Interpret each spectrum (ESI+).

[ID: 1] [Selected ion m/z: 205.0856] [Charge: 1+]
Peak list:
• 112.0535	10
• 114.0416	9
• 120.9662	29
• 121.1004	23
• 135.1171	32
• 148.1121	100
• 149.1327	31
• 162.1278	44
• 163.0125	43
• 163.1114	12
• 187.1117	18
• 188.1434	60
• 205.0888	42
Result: Best ion formula, uncertain: C12H13O3+. This scan alone may not settle the call. tR 77.6 min.

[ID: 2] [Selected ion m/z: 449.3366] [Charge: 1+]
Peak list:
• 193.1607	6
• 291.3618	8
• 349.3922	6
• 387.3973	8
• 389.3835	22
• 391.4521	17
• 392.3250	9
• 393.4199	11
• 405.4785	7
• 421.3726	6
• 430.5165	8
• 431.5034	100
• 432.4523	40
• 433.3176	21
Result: Best ion formula, uncertain: C26H45N2O4+. This scan alone may not settle the call. Much of the strong signal is not assigned to this ion. tR 77.7 min.

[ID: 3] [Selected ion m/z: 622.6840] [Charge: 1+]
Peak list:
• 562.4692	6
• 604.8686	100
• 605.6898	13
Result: Best ion formula, uncertain: C42H88NO+. tR 77.9 min.

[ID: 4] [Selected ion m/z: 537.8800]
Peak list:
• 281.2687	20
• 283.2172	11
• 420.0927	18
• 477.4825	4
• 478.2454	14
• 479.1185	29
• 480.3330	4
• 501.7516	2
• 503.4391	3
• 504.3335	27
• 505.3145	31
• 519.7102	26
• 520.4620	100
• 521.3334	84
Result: Reads as inorganic or metal-containing ion. This scan alone may not settle the call. Estimated probability 0.78. tR 78.0 min.

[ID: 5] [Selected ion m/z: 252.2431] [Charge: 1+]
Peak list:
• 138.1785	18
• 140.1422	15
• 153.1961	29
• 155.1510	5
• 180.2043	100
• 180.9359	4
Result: Ion formula C15H30N3+; adduct and structure open. This scan alone may not settle the call. Much of the strong signal is not assigned to this ion. tR 78.1 min.

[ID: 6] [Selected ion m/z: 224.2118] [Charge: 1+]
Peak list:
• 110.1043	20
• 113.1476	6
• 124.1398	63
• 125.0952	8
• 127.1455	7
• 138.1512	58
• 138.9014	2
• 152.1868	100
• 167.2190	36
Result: Ion formula C13H26N3+; adduct and structure open. This scan alone may not settle the call. Much of the strong signal is not assigned to this ion. tR 78.2 min.

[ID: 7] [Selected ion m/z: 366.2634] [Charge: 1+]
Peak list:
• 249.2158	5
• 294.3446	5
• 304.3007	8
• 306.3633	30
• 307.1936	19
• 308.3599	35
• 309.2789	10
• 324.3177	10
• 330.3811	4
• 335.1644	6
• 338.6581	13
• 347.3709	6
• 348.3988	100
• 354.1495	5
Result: Best ion formula, uncertain: C21H36NO4+. This scan alone may not settle the call. Much of the strong signal is not assigned to this ion. tR 78.2 min.

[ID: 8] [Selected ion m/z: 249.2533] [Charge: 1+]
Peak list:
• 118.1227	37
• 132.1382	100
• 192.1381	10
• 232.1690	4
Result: Fragments with one fitting formula: 132.1382 C7H18NO+, 118.1227 C6H16NO+. tR 78.3 min.

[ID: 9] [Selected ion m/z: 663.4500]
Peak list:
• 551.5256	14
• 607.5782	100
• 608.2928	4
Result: Ion formula C42H64O4P+; adduct and structure open. This scan alone may not settle the call. Much of the strong signal is not assigned to this ion. tR 78.5 min.

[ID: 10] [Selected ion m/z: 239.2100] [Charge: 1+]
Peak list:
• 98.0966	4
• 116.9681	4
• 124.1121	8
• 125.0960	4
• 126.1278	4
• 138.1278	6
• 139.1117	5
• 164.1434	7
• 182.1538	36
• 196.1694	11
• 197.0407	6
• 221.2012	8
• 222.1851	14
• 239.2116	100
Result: C14H27N2O+; most likely C14H26N2O as [M+H]+. No structure assigned. Estimated probability 0.71. tR 78.5 min.
Peak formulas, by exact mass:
  239.2116 C14H27N2O+ precursor
  222.1851 C14H24NO+ loss of NH3
  221.2012 C14H25N2+ loss of H2O
  196.1694 C12H22NO+ loss of C2H5N
  182.1538 C11H20NO+ loss of C3H7N
  164.1434 C11H18N+ loss of C3H9NO
  139.1117 C9H15O+
  138.1278 C9H16N+
  126.1278 C8H16N+
  125.0960 C8H13O+
  124.1121 C8H14N+
  98.0966 C6H12N+

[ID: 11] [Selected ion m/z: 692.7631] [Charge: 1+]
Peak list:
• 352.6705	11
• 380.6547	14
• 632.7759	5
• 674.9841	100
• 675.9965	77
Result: Reads as inorganic or metal-containing ion. This scan alone may not settle the call. Estimated probability 0.78. tR 78.6 min.

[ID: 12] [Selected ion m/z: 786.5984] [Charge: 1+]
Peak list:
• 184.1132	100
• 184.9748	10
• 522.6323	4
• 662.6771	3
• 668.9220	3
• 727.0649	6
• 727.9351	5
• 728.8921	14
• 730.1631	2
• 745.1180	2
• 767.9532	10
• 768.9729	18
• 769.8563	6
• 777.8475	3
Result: Best ion formula, uncertain: C44H85NO8P+. Estimated probability 0.58. tR 78.6 min.
Peak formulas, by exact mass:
  184.1132 C13H14N+

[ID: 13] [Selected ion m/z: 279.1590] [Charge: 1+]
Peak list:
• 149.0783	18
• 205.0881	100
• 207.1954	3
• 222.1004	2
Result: Best ion formula, uncertain: C16H23O4+. This scan alone may not settle the call. Much of the strong signal is not assigned to this ion. tR 78.7 min.

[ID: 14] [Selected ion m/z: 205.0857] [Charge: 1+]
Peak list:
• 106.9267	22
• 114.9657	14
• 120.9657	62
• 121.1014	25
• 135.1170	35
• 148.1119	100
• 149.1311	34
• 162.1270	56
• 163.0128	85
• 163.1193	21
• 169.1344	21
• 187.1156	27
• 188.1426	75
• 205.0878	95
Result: Not annotated. tR 78.7 min.

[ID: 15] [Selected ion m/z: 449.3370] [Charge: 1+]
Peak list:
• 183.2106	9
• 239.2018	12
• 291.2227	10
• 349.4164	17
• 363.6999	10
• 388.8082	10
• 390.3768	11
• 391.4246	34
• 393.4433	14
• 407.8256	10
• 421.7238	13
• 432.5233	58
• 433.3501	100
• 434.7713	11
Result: Best ion formula, uncertain: C26H45N2O4+. This scan alone may not settle the call. Much of the strong signal is not assigned to this ion. tR 78.7 min.

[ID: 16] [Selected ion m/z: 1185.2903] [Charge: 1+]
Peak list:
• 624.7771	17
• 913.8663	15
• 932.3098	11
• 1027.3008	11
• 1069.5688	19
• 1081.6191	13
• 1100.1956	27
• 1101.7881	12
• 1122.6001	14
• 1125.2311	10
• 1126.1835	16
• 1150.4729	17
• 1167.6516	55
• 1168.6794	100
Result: Best ion formula, uncertain: C54H57O30+. tR 78.7 min.

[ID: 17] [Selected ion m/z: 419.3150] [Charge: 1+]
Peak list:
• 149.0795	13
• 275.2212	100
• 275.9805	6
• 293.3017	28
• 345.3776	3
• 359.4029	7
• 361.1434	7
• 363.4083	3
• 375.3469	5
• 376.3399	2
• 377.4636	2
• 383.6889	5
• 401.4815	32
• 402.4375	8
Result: C26H43O4+; most likely C26H42O4 as [M+H]+. No structure assigned. This scan alone may not settle the call. Estimated probability 0.81. tR 78.8 min.
Peak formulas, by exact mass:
  275.2212 C15H31O4+
Chance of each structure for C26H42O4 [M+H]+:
  Diisononyl phthalate, CC(C)CCCCCCOC(=O)c1ccccc1C(=O)OCCCCCCC(C)C 30%
  Octyl decyl phthalate, CCCCCCCCCCOC(=O)c1ccccc1C(=O)OCCCCCCCC 3%
  something else 67%

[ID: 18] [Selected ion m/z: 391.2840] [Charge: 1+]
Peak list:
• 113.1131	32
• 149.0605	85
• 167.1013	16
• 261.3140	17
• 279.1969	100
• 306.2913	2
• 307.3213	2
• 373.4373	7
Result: Best ion formula, uncertain: C24H39O4+. Estimated probability 0.77. tR 78.9 min.
Peak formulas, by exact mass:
  279.1969 C17H27O3+
  149.0605 C9H9O2+

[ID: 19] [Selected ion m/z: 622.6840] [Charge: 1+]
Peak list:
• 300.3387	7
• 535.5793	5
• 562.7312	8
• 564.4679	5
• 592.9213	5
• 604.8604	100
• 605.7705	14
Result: Best ion formula, uncertain: C42H88NO+. This scan alone may not settle the call. tR 79.0 min.

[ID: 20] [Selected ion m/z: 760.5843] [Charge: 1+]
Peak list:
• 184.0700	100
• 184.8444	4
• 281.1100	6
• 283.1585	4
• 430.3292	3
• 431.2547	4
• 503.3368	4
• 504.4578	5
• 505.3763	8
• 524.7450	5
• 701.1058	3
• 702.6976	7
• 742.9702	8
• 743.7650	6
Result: Ion formula C42H83NO8P+; adduct and structure open. tR 79.0 min.

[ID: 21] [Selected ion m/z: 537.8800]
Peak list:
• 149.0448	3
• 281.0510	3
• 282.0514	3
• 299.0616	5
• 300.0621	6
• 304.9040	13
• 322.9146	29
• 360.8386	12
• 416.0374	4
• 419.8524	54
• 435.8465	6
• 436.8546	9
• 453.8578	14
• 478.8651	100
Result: Reads as inorganic or metal-containing ion. Estimated probability 0.80. tR 79.0 min.

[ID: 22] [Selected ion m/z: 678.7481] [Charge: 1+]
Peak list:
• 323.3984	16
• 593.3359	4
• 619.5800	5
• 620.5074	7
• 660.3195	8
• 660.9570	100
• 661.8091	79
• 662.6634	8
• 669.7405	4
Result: Reads as inorganic or metal-containing ion. This scan alone may not settle the call. Estimated probability 0.78. tR 79.1 min.

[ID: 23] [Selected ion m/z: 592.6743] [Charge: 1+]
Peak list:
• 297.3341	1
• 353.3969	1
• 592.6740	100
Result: Best ion formula, uncertain: C41H86N+. tR 79.1 min.

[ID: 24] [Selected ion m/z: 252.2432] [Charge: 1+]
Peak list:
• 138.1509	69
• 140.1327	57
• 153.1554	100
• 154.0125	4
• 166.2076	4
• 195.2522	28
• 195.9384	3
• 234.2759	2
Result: Ion formula C15H30N3+; adduct and structure open. This scan alone may not settle the call. Much of the strong signal is not assigned to this ion. tR 79.2 min.

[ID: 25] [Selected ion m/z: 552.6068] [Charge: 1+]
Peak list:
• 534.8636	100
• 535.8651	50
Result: Reads as inorganic or metal-containing ion. This scan alone may not settle the call. Estimated probability 0.72. tR 79.2 min.

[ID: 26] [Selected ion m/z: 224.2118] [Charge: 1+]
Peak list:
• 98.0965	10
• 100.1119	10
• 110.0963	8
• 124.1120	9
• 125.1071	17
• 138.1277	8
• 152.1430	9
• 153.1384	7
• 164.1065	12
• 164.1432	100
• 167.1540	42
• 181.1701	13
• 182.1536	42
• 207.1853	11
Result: C13H26N3+; most likely C13H25N3 as [M+H]+. No structure assigned. Estimated probability 0.87. tR 79.2 min.
Peak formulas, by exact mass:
  207.1853 C13H23N2+ loss of NH3
  181.1701 C11H21N2+ loss of C2H5N
  167.1540 C10H19N2+ loss of C3H7N
  164.1432 C11H18N+ loss of C2H8N2
  153.1384 C9H17N2+ loss of C4H9N
  152.1430 C10H18N+ loss of C3H8N2
  138.1277 C9H16N+ loss of C4H10N2
  125.1071 C7H13N2+ loss of C6H13N
  124.1120 C8H14N+
  110.0963 C7H12N+
  100.1119 C6H14N+
  98.0965 C6H12N+
Chance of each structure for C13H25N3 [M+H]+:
  CC(C)C1N2CC3(C)CN1CC(C)(C2)C3N 11%
  something else 89%

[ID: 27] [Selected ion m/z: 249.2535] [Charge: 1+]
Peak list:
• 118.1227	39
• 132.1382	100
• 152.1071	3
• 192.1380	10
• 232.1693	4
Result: Fragments with one fitting formula: 132.1382 C7H18NO+, 118.1227 C6H16NO+. tR 79.3 min.

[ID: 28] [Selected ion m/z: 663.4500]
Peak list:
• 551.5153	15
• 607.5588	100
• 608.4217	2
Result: Ion formula C42H64O4P+; adduct and structure open. This scan alone may not settle the call. Much of the strong signal is not assigned to this ion. tR 79.5 min.

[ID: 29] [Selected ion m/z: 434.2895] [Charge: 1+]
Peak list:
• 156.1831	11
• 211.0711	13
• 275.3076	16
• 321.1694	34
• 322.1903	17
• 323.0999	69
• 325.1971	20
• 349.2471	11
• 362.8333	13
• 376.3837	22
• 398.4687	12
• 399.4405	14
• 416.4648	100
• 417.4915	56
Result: Best ion formula, uncertain: C25H40NO5+. This scan alone may not settle the call. Much of the strong signal is not assigned to this ion. tR 79.6 min.

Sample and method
Organism or sample type: Homo sapiens
Mass spectrometer: LTQ Orbitrap Velos
Preparation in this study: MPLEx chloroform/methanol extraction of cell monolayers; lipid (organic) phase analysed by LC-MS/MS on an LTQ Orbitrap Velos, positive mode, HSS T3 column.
Sample metadata: material: primary human airway epithelial cells; method: lipidomics LC-MS/MS positive mode, HSS T3 column, LTQ Orbitrap Velos; treatment: mock infection; time: 12 h
Study: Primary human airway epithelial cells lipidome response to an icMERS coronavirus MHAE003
